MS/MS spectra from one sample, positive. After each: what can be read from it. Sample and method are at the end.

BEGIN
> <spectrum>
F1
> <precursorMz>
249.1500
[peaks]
* 249.148(999) C15H21O3+ precursor
* 231.138(293) C15H19O2+
* 231.103(137)
* 203.143(342) C14H19O+
* 189.128(275) C13H17O+
* 189.090(106) C12H13O2+
* 185.133(110) C14H17+
* 175.112(122) C12H15O+
* 175.076(157) C11H11O2+
* 171.117(126) C13H15+
* 161.133(138) C12H17+
* 161.097(180) C11H13O+
* 147.081(595) C10H11O+
* 145.101(123) C11H13+
* 133.101(136) C10H13+
* 123.081(140) C8H11O+
* 121.101(112) C9H13+
* 119.086(239) C9H11+
* 109.065(109) C7H9O+
* 107.086(134) C8H11+
* 95.049(107) C6H7O+
* 93.070(104) C7H9+
END
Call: Ion C15H21O3+, likely [M+H]+ of C15H20O3; structure open. RT 7.6 min.

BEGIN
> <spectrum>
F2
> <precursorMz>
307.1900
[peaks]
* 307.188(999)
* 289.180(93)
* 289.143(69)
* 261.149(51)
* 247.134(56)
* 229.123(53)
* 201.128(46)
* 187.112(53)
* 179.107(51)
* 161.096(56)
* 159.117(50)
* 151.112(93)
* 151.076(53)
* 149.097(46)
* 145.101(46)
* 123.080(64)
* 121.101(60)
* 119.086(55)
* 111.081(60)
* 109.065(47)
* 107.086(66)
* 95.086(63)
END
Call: Losses from the precursor: H2O to 289.180, C2H6O to 261.149. Small ions: 159.117 C12H15+, 151.112 C10H15O+, 151.076 C9H11O2+, 149.097 C10H13O+, 145.101 C11H13+, 123.080 C8H11O+, 121.101 C9H13+, 119.086 C9H11+, 111.081 C7H11O+, 109.065 C7H9O+, 107.086 C8H11+, 95.086 C7H11+. No formula scored well. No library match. RT 7.4 min.

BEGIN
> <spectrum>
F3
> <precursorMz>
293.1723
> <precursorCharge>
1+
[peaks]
* 293.172(999) C15H26NaO4+ precursor
* 275.162(202) C15H24NaO3+
* 257.154(13)
* 247.168(61) C14H24NaO2+
* 237.111(22) C11H18NaO4+
* 235.133(17)
* 233.154(14) C15H21O2+
* 233.116(13)
* 231.173(52) C14H24NaO+
* 215.143(18) C15H19O+
* 205.157(276) C12H22NaO+
* 187.113(17) C13H15O+
* 175.112(15) C12H15O+
* 173.133(15) C13H17+
* 145.102(16) C11H13+
* 135.080(17) C9H11O+
* 123.081(39) C8H11O+
* 119.086(15) C9H11+
* 113.060(13) C6H9O2+
* 111.005(26) C3H4NaO3+
* 107.086(15) C8H11+
* 95.085(17) C7H11+
END
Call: Ion C15H26NaO4+, likely [M+Na]+ of C15H26O4; structure open. RT 7.8 min.

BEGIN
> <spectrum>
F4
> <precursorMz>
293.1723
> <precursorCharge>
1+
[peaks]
* 293.172(999) C15H26NaO4+ precursor
* 275.201(27)
* 275.164(63)
* 257.154(30)
* 233.154(39) C15H21O2+
* 215.144(34) C15H19O+
* 175.112(35) C12H15O+
* 159.117(37) C12H15+
* 159.081(32) C11H11O+
* 157.102(32) C12H13+
* 149.097(46) C10H13O+
* 147.117(30) C11H15+
* 145.101(35) C11H13+
* 133.102(30) C10H13+
* 123.081(68) C8H11O+
* 121.101(36) C9H13+
* 119.086(35) C9H11+
* 109.101(28) C8H13+
* 107.086(38) C8H11+
* 96.089(83)
* 95.086(113) C7H11+
* 93.070(30) C7H9+
END
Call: Ion C15H26NaO4+, likely [M+Na]+ of C15H26O4; structure open. A better scan would help confirm this. RT 8.0 min.

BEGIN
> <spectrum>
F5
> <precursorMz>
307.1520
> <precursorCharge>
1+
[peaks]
* 307.152(999) C15H24NaO5+ precursor
* 289.180(45)
* 289.143(99)
* 275.128(41)
* 271.169(39)
* 261.147(66) C14H22NaO3+
* 247.133(41) C15H19O3+
* 243.139(50)
* 229.123(47) C15H17O2+
* 219.137(51) C12H20NaO2+
* 203.106(54) C13H15O2+
* 187.112(55) C13H15O+
* 173.096(42) C12H13O+
* 159.117(47) C12H15+
* 151.076(60) C9H11O2+
* 133.102(42) C10H13+
* 123.080(54) C8H11O+
* 121.101(40) C9H13+
* 111.044(56) C6H7O2+
* 109.065(45) C7H9O+
* 107.086(43) C8H11+
* 105.070(44) C8H9+
END
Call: Ion C15H24NaO5+, likely [M+Na]+ of C15H24O5; structure open. A better scan would help confirm this. RT 6.8 min.

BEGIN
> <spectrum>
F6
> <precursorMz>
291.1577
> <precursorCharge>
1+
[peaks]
* 291.156(999) C15H24NaO4+ precursor
* 273.146(145) C15H22NaO3+
* 259.133(27)
* 245.153(67)
* 231.137(23)
* 231.101(39)
* 229.157(61) C14H22NaO+
* 227.143(33)
* 207.138(30) C13H19O2+
* 203.141(126) C12H20NaO+
* 203.105(67) C11H16NaO2+
* 171.117(29) C13H15+
* 157.122(56) C9H17O2+
* 151.075(44) C9H11O2+
* 145.101(23) C11H13+
* 123.081(38) C8H11O+
* 117.091(64) C6H13O2+
* 115.076(66) C6H11O2+
* 101.096(22) C6H13O+
* 99.080(43) C6H11O+
* 97.065(43) C6H9O+
* 81.070(46) C6H9+
END
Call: Ion C15H24NaO4+, likely [M+Na]+ of C15H24O4; structure open. RT 7.3 min.

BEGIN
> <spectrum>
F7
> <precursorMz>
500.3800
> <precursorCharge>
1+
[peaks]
* 483.353(33)
* 447.350(102)
* 291.217(15)
* 233.175(164) C12H25O4+
* 208.141(16)
* 195.796(14)
* 175.133(440) C9H19O3+
* 145.086(33)
* 140.069(18)
* 131.071(183) C6H11O3+
* 128.042(15)
* 123.081(21)
* 117.091(999) C6H13O2+
* 117.055(63) C5H9O3+
* 115.075(182) C6H11O2+
* 107.086(19)
* 101.096(34)
* 99.080(33)
* 97.065(27)
* 89.060(16)
* 87.044(18)
* 81.061(14)
END
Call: Likely PPG (8), CC(O)COC(C)COC(C)COC(C)COC(C)COC(C)COC(C)COC(C)CO (C24H50O9, [M+NH4]+). Class: Organooxygen compounds. RT 7.8 min.
Chance of each structure for C24H50O9 [M+NH4]+: PPG (8), CC(O)COC(C)COC(C)COC(C)COC(C)COC(C)COC(C)COC(C)CO 0.75; OCCCOCCCOCCCOCCCOCCCOCCCOCCCOCCCO 0.05; CC(O)COC(C)COC(C)COC(C)COCC(C)OCC(C)OCC(C)OCC(C)O 0.04; not listed 0.16

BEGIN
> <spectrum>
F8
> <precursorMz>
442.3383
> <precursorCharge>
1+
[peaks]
* 425.312(83) C21H45O8+
* 424.244(50)
* 309.224(11)
* 291.216(11)
* 251.184(67)
* 233.175(126) C12H25O4+
* 189.113(18)
* 175.133(403) C9H19O3+
* 168.103(12)
* 161.081(17)
* 145.086(76) C7H13O3+
* 131.071(875) C6H11O3+
* 123.080(15)
* 117.091(999) C6H13O2+
* 117.055(194) C5H9O3+
* 115.076(135) C6H11O2+
* 101.096(20)
* 99.081(21)
* 97.065(13)
* 93.070(13)
* 89.060(12)
* 87.044(14)
END
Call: Tentatively PPG (7), CC(O)COC(C)COC(C)COC(C)COC(C)COC(C)COC(C)CO or a related isomer (C21H44O8, [M+NH4]+). Class: Organooxygen compounds. RT 7.1 min.
Chance of each structure for C21H44O8 [M+NH4]+: PPG (7), CC(O)COC(C)COC(C)COC(C)COC(C)COC(C)COC(C)CO 0.41; OCCCOCCCOCCCOCCCOCCCOCCCOCCCO 0.16; not listed 0.43

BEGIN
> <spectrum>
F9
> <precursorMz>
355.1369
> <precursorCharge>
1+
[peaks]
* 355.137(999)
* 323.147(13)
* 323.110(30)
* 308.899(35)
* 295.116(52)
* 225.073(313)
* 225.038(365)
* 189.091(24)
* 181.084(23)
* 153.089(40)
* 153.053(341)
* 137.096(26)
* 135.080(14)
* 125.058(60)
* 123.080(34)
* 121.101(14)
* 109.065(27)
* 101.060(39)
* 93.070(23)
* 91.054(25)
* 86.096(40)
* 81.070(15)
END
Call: Losses from the precursor: C2H4O2 to 295.116. Small ions: 137.096 C9H13O+, 123.080 C8H11O+, 109.065 C7H9O+, 101.060 C5H9O2+, 93.070 C7H9+, 91.054 C7H7+, 86.096 C5H12N+. No formula scored well. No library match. RT 6.4 min.

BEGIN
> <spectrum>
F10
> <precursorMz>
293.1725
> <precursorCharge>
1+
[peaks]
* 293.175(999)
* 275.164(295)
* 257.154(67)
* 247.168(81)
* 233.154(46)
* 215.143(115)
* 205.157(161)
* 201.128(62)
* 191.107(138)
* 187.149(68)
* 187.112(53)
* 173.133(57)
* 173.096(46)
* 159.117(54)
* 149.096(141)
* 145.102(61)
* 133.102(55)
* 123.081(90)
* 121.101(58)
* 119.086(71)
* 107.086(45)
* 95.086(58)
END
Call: Losses from the precursor: CH2O2 to 247.168. Small ions: 123.081 C8H11O+, 121.101 C9H13+, 107.086 C8H11+, 95.086 C7H11+. No formula scored well. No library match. RT 7.6 min.

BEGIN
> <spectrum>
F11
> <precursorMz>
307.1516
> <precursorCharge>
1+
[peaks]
* 307.152(999) C15H24NaO5+ precursor
* 289.179(91)
* 289.144(87)
* 275.126(749) C14H20NaO4+
* 261.148(36)
* 247.133(73) C15H19O3+
* 243.138(36)
* 231.138(38) C15H19O2+
* 229.123(60) C15H17O2+
* 201.127(52) C14H17O+
* 187.112(36) C13H15O+
* 185.133(36) C14H17+
* 161.096(39) C11H13O+
* 159.117(55) C12H15+
* 153.053(39)
* 133.101(40) C10H13+
* 131.086(38) C10H11+
* 123.081(56) C8H11O+
* 121.101(81) C9H13+
* 111.044(36) C6H7O2+
* 107.086(60) C8H11+
* 95.085(36) C7H11+
END
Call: Ion C15H24NaO5+, likely [M+Na]+ of C15H24O5; structure open. A better scan would help confirm this. RT 7.6 min.
Chance of each structure for C15H24O5 [M+Na]+: Dihydroartemisinin, CC1CCC2C(C)C(O)OC3OC4(C)CCC1C32OO4 0.30; CC1CCC2C(C)C(O)OC3OCC4(C)CC1C32OO4 0.18; CC(C=O)C1CCC(C)C2CCC3(C)OOC12C(O)O3 0.14; CC1C(O)OC2OC3(C)CCC4(C)CCCC1C24OO3 0.05; CC1CCC2C(C)C(O)OC3OC4(C)OC32C1CC4O 0.04; not listed 0.29

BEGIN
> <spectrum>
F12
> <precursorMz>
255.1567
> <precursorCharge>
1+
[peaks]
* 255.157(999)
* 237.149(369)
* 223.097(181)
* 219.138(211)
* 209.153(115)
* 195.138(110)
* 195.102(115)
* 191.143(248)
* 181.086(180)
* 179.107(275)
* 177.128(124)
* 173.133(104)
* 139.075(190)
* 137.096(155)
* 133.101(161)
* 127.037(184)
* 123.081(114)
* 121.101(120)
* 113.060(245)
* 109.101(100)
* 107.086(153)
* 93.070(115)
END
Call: No formula scored well. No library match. RT 6.7 min.

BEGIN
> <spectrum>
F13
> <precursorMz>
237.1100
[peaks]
* 237.112(894) C11H18NaO4+ precursor
* 219.138(361)
* 181.086(572) C10H13O3+
* 177.128(335)
* 177.091(179) C11H13O2+
* 173.133(130)
* 163.076(304) C10H11O2+
* 161.096(161) C11H13O+
* 159.117(999)
* 153.091(356) C9H13O2+
* 139.076(138) C8H11O2+
* 137.060(196) C8H9O2+
* 135.081(186) C9H11O+
* 133.101(135) C10H13+
* 131.086(145) C10H11+
* 123.081(621) C8H11O+
* 121.101(139) C9H13+
* 121.065(183) C8H9O+
* 119.086(110) C9H11+
* 109.065(153) C7H9O+
* 99.044(119) C5H7O2+
* 93.070(144) C7H9+
END
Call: Ion formula probably C11H18NaO4+. This spectrum alone may not be enough to confirm it. RT 6.6 min.

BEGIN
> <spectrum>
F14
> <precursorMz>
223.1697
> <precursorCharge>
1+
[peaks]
* 223.170(306) C14H23O2+ precursor
* 205.159(413) C14H21O+
* 205.123(919)
* 199.997(419)
* 187.149(302) C14H19+
* 177.128(690) C12H17O+
* 176.981(351)
* 163.112(561) C11H15O+
* 159.117(341) C12H15+
* 149.097(408) C10H13O+
* 147.117(314) C11H15+
* 145.102(464) C11H13+
* 139.076(486) C8H11O2+
* 135.117(424) C10H15+
* 135.081(329) C9H11O+
* 121.101(543) C9H13+
* 119.086(310) C9H11+
* 111.081(571) C7H11O+
* 109.101(322) C8H13+
* 107.086(569) C8H11+
* 99.044(999) C5H7O2+
* 93.070(383) C7H9+
END
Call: Ion C14H23O2+, likely [M+H]+ of C14H22O2; structure open. RT 7.4 min.

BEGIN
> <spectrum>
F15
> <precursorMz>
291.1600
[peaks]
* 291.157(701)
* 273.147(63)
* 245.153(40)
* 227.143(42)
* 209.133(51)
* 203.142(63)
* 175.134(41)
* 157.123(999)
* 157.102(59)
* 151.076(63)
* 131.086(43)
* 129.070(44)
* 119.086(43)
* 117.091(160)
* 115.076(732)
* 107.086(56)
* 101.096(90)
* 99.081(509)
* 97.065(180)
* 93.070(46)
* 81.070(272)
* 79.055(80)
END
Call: Ranked ion formulas (unconfirmed): C17H23O4+ (93% of fragment height). If right, neutral C17H22O4, [M+H]+. If C17H23O4+: fragments: 227.143 C16H19O+, 209.133 C16H17+, 175.134 C9H19O3+, 157.123 C9H17O2+, 157.102 C12H13+, 151.076 C9H11O2+, 131.086 C10H11+, 129.070 C10H9+, 119.086 C9H11+, 117.091 C6H13O2+, 115.076 C6H11O2+, 107.086 C8H11+, 101.096 C6H13O+, 99.081 C6H11O+, 97.065 C6H9O+, 93.070 C7H9+, 81.070 C6H9+, 79.055 C6H7+. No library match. RT 7.4 min.

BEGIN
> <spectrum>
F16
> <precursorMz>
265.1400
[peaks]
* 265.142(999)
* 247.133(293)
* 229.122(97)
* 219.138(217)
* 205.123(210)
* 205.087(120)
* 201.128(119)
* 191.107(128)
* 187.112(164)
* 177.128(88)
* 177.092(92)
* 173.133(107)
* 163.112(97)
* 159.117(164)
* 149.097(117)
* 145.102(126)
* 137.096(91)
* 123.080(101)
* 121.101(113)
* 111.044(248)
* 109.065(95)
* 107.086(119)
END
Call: Small ions: 137.096 C9H13O+, 123.080 C8H11O+, 121.101 C9H13+, 111.044 C6H7O2+, 109.065 C7H9O+, 107.086 C8H11+. No formula scored well. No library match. RT 6.6 min.

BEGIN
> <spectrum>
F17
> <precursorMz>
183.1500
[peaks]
* 183.150(103) C10H19N2O+ precursor
* 165.091(34)
* 159.969(101)
* 156.139(412) C9H18NO+
* 151.076(32)
* 141.959(66)
* 137.096(62) C9H13O+
* 131.974(201)
* 123.117(29)
* 123.081(233) C8H11O+
* 119.085(25)
* 113.964(398)
* 109.101(51) C8H13+
* 109.065(60) C7H9O+
* 107.085(26)
* 100.076(999) C5H10NO+
* 95.086(116) C7H11+
* 90.948(39)
* 85.065(39)
* 84.081(33)
* 83.049(120) C5H7O+
* 81.070(41) C6H9+
END
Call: Ion C10H19N2O+, likely [M+H]+ of C10H18N2O; structure open. RT 6.4 min.

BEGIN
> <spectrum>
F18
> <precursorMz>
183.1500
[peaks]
* 183.151(27) C10H19N2O+ precursor
* 165.091(53)
* 159.969(28)
* 156.139(82) C9H18NO+
* 151.075(18)
* 147.081(22)
* 141.959(21)
* 137.096(132) C9H13O+
* 131.974(67)
* 125.060(21)
* 123.116(19)
* 123.081(999) C8H11O+
* 121.101(35)
* 119.086(82) C9H11+
* 113.964(122)
* 109.101(31)
* 109.065(32)
* 100.076(173) C5H10NO+
* 95.086(287) C7H11+
* 93.070(17)
* 83.049(21)
* 81.070(15)
END
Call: Ion formula probably C10H19N2O+. RT 6.7 min.

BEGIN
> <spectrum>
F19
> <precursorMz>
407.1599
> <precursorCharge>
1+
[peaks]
* 407.160(682) C20H29ClNaO5+ precursor
* 389.235(21)
* 375.240(22)
* 375.178(15)
* 371.184(999) C20H28NaO5+
* 353.174(93)
* 349.199(14)
* 287.125(103) C15H20NaO4+
* 273.111(45) C14H18NaO4+
* 247.094(93) C12H16NaO4+
* 233.079(618) C11H14NaO4+
* 161.096(14)
* 159.117(14)
* 145.101(14)
* 123.081(15)
* 121.101(18)
* 119.085(14)
* 109.065(16)
* 95.085(18)
* 93.070(19)
* 83.049(14)
* 81.070(20)
END
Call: Ion C20H29ClNaO5+, likely [M+Na]+ of C20H29ClO5; structure open. RT 8.3 min.

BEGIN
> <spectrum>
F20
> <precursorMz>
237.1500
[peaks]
* 237.148(770) C14H21O3+ precursor
* 219.138(851) C14H19O2+
* 205.123(550) C13H17O2+
* 191.143(563) C13H19O+
* 177.128(999) C12H17O+
* 173.133(360) C13H17+
* 163.039(736)
* 159.117(577) C12H15+
* 149.096(331) C10H13O+
* 139.076(356) C8H11O2+
* 138.128(460)
* 137.096(309) C9H13O+
* 135.117(352) C10H15+
* 131.086(374) C10H11+
* 121.101(528) C9H13+
* 121.065(322) C8H9O+
* 109.101(483) C8H13+
* 107.086(745) C8H11+
* 105.070(320) C8H9+
* 95.086(311) C7H11+
* 93.070(464) C7H9+
* 81.070(378) C6H9+
END
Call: Ion C14H21O3+, likely [M+H]+ of C14H20O3; structure open. RT 8.2 min.
Chance of each structure for C14H20O3 [M+H]+: CC(=O)C=C(C)C12OOC(C=C1C)CC2(C)C 0.09; foedanolide, CCCCC1C(=O)C(C)=C(C)C12CCC(=O)O2 0.04; not listed 0.87

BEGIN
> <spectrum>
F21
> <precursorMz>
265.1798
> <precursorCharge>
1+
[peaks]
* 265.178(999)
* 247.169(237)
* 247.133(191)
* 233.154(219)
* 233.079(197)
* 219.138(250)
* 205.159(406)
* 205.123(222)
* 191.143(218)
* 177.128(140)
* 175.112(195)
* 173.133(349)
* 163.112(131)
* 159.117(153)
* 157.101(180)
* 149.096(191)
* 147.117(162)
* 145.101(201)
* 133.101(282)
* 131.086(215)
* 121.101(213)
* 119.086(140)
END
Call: Losses from the precursor: H2O to 247.169, CH4O to 233.154, C2H6O to 219.138, C2H4O2 to 205.159. Small ions: 173.133 C13H17+, 163.112 C11H15O+, 159.117 C12H15+, 149.096 C10H13O+, 147.117 C11H15+, 145.101 C11H13+, 133.101 C10H13+, 131.086 C10H11+, 121.101 C9H13+, 119.086 C9H11+. No formula scored well. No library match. RT 8.2 min.

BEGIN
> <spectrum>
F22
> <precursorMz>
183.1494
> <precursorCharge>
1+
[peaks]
* 183.150(113) C10H19N2O+ precursor
* 165.128(33)
* 165.091(63)
* 159.969(109)
* 156.139(399) C9H18NO+
* 151.076(30)
* 141.959(74)
* 137.096(100) C9H13O+
* 131.974(227)
* 123.117(92) C9H15+
* 123.081(327) C8H11O+
* 119.086(44) C9H11+
* 113.964(432)
* 109.101(68) C8H13+
* 109.065(60) C7H9O+
* 107.086(58) C8H11+
* 100.076(999) C5H10NO+
* 95.086(162) C7H11+
* 90.948(32)
* 85.065(52) C5H9O+
* 83.049(105) C5H7O+
* 81.070(52) C6H9+
END
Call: Ion C10H19N2O+, likely [M+H]+ of C10H18N2O; structure open. RT 6.4 min.

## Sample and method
Sample origin: Pseudo-nitzschia multiseries
MS platform: Q-Exactive
Material: culture dissolved organic matter
Extract: filtered (DOM)
Study: Pseudonitzschia Metabolomes
